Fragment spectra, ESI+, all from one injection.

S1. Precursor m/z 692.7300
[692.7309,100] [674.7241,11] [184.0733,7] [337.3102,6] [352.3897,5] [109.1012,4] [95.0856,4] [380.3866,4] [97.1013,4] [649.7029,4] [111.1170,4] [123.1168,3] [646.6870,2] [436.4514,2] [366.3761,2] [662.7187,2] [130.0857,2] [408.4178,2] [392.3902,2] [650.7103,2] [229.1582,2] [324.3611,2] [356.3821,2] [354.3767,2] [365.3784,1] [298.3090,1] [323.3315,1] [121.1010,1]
Mass differences fit H2O to 674.7241, CH2O to 662.7187, C2H6O to 646.6870. Low-mass fragments fit 123.1168 C9H15+, 121.1010 C9H13+, 111.1170 C8H15+, 109.1012 C8H13+, 97.1013 C7H13+, 95.0856 C7H11+. It comes off at 68.7 min.

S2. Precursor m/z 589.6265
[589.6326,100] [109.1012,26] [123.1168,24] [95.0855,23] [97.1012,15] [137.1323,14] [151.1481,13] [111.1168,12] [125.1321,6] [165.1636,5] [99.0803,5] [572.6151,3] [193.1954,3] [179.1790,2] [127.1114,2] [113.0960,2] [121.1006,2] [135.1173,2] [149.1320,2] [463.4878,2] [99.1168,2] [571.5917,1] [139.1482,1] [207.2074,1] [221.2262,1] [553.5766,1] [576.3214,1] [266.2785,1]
Best ion formula, uncertain: C41H81O+. (p = 0.52). It comes off at 68.7 min.
Peaks:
95.0855 C7H11+
97.1012 C7H13+
99.0803 C6H11O+
99.1168 C7H15+
109.1012 C8H13+
111.1168 C8H15+
113.0960 C7H13O+
121.1006 C9H13+
123.1168 C9H15+
125.1321 C9H17+
127.1114 C8H15O+
135.1173 C10H15+
137.1323 C10H17+
139.1482 C10H19+
149.1320 C11H17+
151.1481 C11H19+
165.1636 C12H21+
179.1790 C13H23+
193.1954 C14H25+
221.2262 C16H29+
463.4878 C32H63O+
589.6326 precursor

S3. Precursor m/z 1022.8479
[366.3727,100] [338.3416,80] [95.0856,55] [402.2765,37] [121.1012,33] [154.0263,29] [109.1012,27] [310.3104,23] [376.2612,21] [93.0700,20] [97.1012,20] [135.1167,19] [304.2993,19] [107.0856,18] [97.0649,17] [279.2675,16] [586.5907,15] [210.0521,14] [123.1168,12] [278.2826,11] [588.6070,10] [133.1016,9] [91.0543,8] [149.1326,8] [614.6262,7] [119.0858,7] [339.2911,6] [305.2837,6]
Best ion formula, uncertain: C68H112NO5+. This ion alone may not settle the call. (p = 0.64). It comes off at 68.8 min.
Peaks:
91.0543 C7H7+
93.0700 C7H9+
95.0856 C7H11+
97.0649 C6H9O+
97.1012 C7H13+
107.0856 C8H11+
109.1012 C8H13+
119.0858 C9H11+
121.1012 C9H13+
123.1168 C9H15+
133.1016 C10H13+
135.1167 C10H15+
149.1326 C11H17+
154.0263 C7H6O4+•
210.0521 C10H10O5+•
278.2826 C19H36N+
279.2675 C19H35O+
304.2993 C21H38N+
305.2837 C21H37O+
310.3104 C20H40NO+
338.3416 C22H44NO+
339.2911 C21H39O3+
366.3727 C24H48NO+
586.5907 C40H76NO+
588.6070 C40H78NO+
614.6262 C42H80NO+

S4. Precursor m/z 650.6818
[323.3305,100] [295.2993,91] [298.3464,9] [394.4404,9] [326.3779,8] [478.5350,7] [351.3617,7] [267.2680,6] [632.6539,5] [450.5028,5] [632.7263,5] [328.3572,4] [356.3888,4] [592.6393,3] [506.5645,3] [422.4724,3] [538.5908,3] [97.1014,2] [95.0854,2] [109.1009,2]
Best ion formula, uncertain: C43H88NO2+. (p = 0.68). It comes off at 68.7 min.
Peaks:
267.2680 C18H35O+
295.2993 C20H39O+
298.3464 C20H44N+
323.3305 C22H43O+
326.3779 C22H48N+
328.3572 C21H46NO+
351.3617 C24H47O+
356.3888 C23H50NO+
394.4404 C27H56N+
450.5028 C31H64N+
478.5350 C33H68N+

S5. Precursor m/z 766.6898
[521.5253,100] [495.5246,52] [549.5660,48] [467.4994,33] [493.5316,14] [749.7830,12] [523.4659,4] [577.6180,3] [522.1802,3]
Ion formula C47H92NO6+; adduct and structure open. A better scan would help confirm this. It comes off at 68.8 min.

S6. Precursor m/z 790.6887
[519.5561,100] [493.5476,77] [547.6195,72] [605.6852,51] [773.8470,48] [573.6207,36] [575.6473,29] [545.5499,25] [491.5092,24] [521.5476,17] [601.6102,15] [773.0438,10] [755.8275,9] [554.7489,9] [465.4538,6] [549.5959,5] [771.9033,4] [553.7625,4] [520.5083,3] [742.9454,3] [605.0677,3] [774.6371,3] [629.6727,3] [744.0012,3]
Ion formula C49H92NO6+; adduct and structure open. A better scan would help confirm this. It comes off at 68.2 min.

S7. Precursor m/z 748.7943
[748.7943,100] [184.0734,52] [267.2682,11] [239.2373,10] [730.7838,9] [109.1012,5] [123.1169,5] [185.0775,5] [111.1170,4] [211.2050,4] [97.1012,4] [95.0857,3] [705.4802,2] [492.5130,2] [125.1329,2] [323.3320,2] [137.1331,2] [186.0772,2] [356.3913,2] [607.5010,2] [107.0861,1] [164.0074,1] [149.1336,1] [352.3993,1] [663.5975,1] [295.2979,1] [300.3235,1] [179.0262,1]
Mass differences fit H2O to 730.7838. Low-mass fragments fit 123.1169 C9H15+, 111.1170 C8H15+, 109.1012 C8H13+, 97.1012 C7H13+, 95.0857 C7H11+. It comes off at 68.6 min.

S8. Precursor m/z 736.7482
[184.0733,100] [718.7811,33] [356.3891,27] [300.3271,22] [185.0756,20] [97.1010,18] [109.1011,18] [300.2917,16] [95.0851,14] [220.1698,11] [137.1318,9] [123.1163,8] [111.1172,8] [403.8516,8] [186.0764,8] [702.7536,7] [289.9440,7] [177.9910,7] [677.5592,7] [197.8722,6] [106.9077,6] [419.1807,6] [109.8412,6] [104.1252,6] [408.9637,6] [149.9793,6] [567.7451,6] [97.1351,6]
Low-mass fragments fit 123.1163 C9H15+, 111.1172 C8H15+, 109.1011 C8H13+, 97.1010 C7H13+, 95.0851 C7H11+. It comes off at 68.7 min.

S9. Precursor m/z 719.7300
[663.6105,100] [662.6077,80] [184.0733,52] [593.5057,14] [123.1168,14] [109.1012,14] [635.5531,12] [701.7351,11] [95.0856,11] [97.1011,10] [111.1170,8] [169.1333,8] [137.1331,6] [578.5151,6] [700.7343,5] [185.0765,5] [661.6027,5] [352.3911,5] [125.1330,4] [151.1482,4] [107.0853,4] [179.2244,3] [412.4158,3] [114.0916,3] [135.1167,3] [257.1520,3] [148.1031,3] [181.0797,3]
Low-mass fragments fit 137.1331 C10H17+, 123.1168 C9H15+, 111.1170 C8H15+, 109.1012 C8H13+, 97.1011 C7H13+, 95.0856 C7H11+. It comes off at 68.4 min.

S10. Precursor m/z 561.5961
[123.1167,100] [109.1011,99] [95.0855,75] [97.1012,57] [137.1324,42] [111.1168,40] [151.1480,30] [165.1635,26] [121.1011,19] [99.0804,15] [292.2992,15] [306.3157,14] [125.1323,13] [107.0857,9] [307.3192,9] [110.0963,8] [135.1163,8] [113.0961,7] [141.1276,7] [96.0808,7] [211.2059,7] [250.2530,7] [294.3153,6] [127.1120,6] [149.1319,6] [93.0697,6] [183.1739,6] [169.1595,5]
Best ion formula, uncertain: C39H77O+. A better scan would help confirm this. (p = 0.71). It comes off at 68.3 min.
Peaks:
93.0697 C7H9+
95.0855 C7H11+
97.1012 C7H13+
99.0804 C6H11O+
107.0857 C8H11+
109.1011 C8H13+
111.1168 C8H15+
113.0961 C7H13O+
121.1011 C9H13+
123.1167 C9H15+
125.1323 C9H17+
127.1120 C8H15O+
135.1163 C10H15+
137.1324 C10H17+
141.1276 C9H17O+
149.1319 C11H17+
151.1480 C11H19+
165.1635 C12H21+
169.1595 C11H21O+
183.1739 C12H23O+
211.2059 C14H27O+
Ranked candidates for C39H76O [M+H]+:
nonatriacont-30-en-2-one, CCCCCCCCC=CCCCCCCCCCCCCCCCCCCCCCCCCCCCC(C)=O (29%)
nonatriaconta-9,30-dien-20-ol, CCCCCCCCC=CCCCCCCCCCC(O)CCCCCCCCCC=CCCCCCCCC (4%)
something else (67%)

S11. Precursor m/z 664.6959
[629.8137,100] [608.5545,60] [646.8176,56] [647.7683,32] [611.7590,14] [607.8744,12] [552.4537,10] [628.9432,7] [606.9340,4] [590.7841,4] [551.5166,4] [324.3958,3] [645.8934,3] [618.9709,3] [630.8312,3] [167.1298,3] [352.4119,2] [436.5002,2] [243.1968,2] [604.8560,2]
Best ion formula, uncertain: C44H90NO2+. A better scan would help confirm this. Some main peaks are unassigned, so the spectrum may be mixed. It comes off at 68.2 min.

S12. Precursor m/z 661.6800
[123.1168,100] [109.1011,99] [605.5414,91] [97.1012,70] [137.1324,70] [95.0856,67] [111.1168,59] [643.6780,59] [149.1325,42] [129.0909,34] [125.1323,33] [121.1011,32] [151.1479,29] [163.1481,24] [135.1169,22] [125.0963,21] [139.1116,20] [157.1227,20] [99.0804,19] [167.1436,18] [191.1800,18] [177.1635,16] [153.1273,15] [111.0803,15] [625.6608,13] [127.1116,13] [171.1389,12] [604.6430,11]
Mass differences fit 2 H2O to 625.6608. Low-mass fragments fit 171.1389 C10H19O2+, 167.1436 C11H19O+, 163.1481 C12H19+, 151.1479 C11H19+, 149.1325 C11H17+, 137.1324 C10H17+, 135.1169 C10H15+, 125.1323 C9H17+, 123.1168 C9H15+, 121.1011 C9H13+, 111.1168 C8H15+, 109.1011 C8H13+, 97.1012 C7H13+, 95.0856 C7H11+. It comes off at 68.4 min.

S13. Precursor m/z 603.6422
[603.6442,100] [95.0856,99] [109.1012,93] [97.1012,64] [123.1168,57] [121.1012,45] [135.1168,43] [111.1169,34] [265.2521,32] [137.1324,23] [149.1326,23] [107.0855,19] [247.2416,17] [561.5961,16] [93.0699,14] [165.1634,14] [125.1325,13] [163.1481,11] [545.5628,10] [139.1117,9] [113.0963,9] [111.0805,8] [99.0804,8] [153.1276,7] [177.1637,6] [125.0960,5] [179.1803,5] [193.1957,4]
Ranked ion formulas (unconfirmed): C42H83O+ (100% of fragment height). The first would be C42H82O as [M+H]+. Assuming C42H83O+: main product ions: 561.5961 C39H77O+, 545.5628 C38H73O+, 265.2521 C18H33O+, 247.2416 C18H31+, 193.1957 C14H25+, 179.1803 C13H23+, 177.1637 C13H21+, 165.1634 C12H21+, 163.1481 C12H19+, 153.1276 C10H17O+, 149.1326 C11H17+, 139.1117 C9H15O+, 137.1324 C10H17+, 135.1168 C10H15+, 125.1325 C9H17+, 125.0960 C8H13O+, 123.1168 C9H15+, 121.1012 C9H13+, 113.0963 C7H13O+, 111.1169 C8H15+, 111.0805 C7H11O+, 109.1012 C8H13+, 107.0855 C8H11+, 99.0804 C6H11O+, 97.1012 C7H13+, 95.0856 C7H11+, 93.0699 C7H9+. Mass differences fit C3H6 to 561.5961. It comes off at 68.6 min.

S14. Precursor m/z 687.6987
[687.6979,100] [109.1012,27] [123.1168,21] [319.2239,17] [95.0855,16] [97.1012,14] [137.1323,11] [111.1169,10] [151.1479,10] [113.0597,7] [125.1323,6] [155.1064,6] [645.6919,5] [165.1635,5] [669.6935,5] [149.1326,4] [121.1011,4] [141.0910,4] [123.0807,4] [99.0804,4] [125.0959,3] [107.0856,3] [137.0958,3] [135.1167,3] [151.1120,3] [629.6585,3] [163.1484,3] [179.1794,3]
Mass differences fit C2H2O to 645.6919. Low-mass fragments fit 165.1635 C12H21+, 163.1484 C12H19+, 151.1479 C11H19+, 149.1326 C11H17+, 137.1323 C10H17+, 135.1167 C10H15+, 125.1323 C9H17+, 123.1168 C9H15+, 121.1011 C9H13+, 111.1169 C8H15+, 109.1012 C8H13+, 107.0856 C8H11+, 97.1012 C7H13+, 95.0855 C7H11+. It comes off at 68.7 min.

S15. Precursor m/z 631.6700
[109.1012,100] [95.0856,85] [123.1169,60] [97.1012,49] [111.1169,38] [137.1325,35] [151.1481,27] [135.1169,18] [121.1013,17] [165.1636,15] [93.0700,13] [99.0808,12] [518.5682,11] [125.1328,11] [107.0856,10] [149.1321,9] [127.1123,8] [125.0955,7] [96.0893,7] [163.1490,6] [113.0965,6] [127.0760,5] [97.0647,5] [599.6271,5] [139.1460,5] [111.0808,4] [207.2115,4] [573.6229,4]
Ranked ion formulas (unconfirmed): C44H87O+ (94% of fragment height). Low-mass fragments fit 165.1636 C12H21+, 163.1490 C12H19+, 151.1481 C11H19+, 149.1321 C11H17+, 137.1325 C10H17+, 135.1169 C10H15+, 127.1123 C8H15O+, 127.0760 C7H11O2+, 125.1328 C9H17+, 123.1169 C9H15+, 121.1013 C9H13+, 111.1169 C8H15+, 109.1012 C8H13+, 107.0856 C8H11+, 97.1012 C7H13+, 95.0856 C7H11+, 93.0700 C7H9+. It comes off at 68.6 min.

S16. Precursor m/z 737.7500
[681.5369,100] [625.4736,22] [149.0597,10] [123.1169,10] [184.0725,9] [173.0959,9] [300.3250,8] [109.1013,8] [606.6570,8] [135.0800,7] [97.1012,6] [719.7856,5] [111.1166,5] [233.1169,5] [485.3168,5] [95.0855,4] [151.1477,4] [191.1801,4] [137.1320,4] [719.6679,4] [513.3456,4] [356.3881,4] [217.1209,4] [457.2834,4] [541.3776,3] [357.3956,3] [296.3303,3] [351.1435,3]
Low-mass fragments fit 123.1169 C9H15+, 109.1013 C8H13+, 97.1012 C7H13+. It comes off at 68.5 min.

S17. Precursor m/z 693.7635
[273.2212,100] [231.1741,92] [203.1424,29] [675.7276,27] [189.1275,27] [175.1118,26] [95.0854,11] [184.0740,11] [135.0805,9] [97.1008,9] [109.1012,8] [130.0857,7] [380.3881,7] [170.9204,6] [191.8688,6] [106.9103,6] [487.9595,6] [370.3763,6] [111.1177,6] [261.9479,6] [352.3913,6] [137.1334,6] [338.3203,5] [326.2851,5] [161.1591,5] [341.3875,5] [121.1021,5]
Low-mass fragments fit 137.1334 C10H17+, 111.1177 C8H15+, 109.1012 C8H13+, 97.1008 C7H13+, 95.0854 C7H11+. It comes off at 68.6 min.

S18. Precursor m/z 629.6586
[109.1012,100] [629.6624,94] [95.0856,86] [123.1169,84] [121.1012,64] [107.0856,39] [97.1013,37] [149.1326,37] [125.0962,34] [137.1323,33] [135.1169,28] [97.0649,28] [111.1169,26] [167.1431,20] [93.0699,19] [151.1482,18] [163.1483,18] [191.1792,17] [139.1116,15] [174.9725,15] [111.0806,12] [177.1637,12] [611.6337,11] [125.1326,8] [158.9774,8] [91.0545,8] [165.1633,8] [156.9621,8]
Best ion formula, uncertain: C44H85O+. (p = 0.77). It comes off at 68.5 min.
Peaks:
91.0545 C7H7+
93.0699 C7H9+
95.0856 C7H11+
97.0649 C6H9O+
97.1013 C7H13+
107.0856 C8H11+
109.1012 C8H13+
111.0806 C7H11O+
111.1169 C8H15+
121.1012 C9H13+
123.1169 C9H15+
125.0962 C8H13O+
125.1326 C9H17+
135.1169 C10H15+
137.1323 C10H17+
139.1116 C9H15O+
149.1326 C11H17+
151.1482 C11H19+
163.1483 C12H19+
165.1633 C12H21+
167.1431 C11H19O+
177.1637 C13H21+
191.1792 C14H23+
629.6624 precursor

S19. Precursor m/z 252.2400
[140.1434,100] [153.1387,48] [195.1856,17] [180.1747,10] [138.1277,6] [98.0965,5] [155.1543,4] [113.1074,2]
Ion C15H30N3+, likely [M+H]+ of C15H29N3; structure open. (p = 0.76). It comes off at 68.6 min.
Peaks:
98.0965 C6H12N+
138.1277 C9H16N+
140.1434 C9H18N+
153.1387 C9H17N2+ (loss of C6H13N)
180.1747 C12H22N+ (loss of C3H8N2)
195.1856 C12H23N2+ (loss of C3H7N)

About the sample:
Organism: Homo sapiens
Mass spectrometer: LTQ Orbitrap Velos
Time: 0 h
Material: primary human airway epithelial cells
Method: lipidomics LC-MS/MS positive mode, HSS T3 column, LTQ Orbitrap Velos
Treatment: mock infection
Dataset: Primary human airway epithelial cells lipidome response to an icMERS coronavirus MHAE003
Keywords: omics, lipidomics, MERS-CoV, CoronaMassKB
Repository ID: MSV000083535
